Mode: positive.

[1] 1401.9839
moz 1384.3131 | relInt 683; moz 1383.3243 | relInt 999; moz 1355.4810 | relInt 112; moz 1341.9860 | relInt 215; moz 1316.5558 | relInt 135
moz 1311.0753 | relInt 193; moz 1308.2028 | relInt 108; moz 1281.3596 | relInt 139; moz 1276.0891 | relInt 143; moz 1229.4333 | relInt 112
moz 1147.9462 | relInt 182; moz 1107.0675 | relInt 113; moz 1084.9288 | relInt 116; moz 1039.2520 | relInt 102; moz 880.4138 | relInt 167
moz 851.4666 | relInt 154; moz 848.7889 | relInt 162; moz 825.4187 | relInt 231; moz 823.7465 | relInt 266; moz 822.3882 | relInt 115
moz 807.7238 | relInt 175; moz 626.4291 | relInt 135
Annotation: Ion formula probably C77H143O17P2+. This ion alone may not settle the call. Much of the strong signal is not assigned to this ion. It comes off at 24.9 min.

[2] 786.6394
moz 423.3853 | relInt 121 | ann C27H51O3+; moz 395.3537 | relInt 999 | ann C25H47O3+; moz 392.2940 | relInt 165 | ann C20H43NO4P+; moz 367.3221 | relInt 233 | ann C23H43O3+; moz 339.2912 | relInt 162 | ann C21H39O3+
moz 321.3175 | relInt 47 | ann C22H41O+; moz 313.2754 | relInt 45 | ann C19H37O3+; moz 294.3166 | relInt 132 | ann C20H40N+; moz 184.0742 | relInt 421 | ann C5H15NO4P+; moz 123.1176 | relInt 49 | ann C9H15+
moz 111.1172 | relInt 42 | ann C8H15+; moz 109.1017 | relInt 76 | ann C8H13+; moz 97.1016 | relInt 56 | ann C7H13+; moz 95.0858 | relInt 65 | ann C7H11+
Annotation: A weak lead: PE O-40:2, C45H88NO7P, [M+H]+. It comes off at 25.0 min.

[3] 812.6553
moz 794.7471 | relInt 154; moz 474.3732 | relInt 999 | ann C26H53NO4P+; moz 392.2846 | relInt 51; moz 390.3207 | relInt 53; moz 339.2911 | relInt 157 | ann C21H39O3+
Annotation: Likely formula C47H90NO7P ([M+H]+, ion C47H91NO7P+). Likely class: Glycerophospholipids. This scan alone may not settle the call. It comes off at 24.9 min.

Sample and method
Species: Homo sapiens
MS platform: LTQ Orbitrap Velos
Sample: material: cells; strain: HEK293T-ACE2; treatment: mock infection; time: 24 h
Title: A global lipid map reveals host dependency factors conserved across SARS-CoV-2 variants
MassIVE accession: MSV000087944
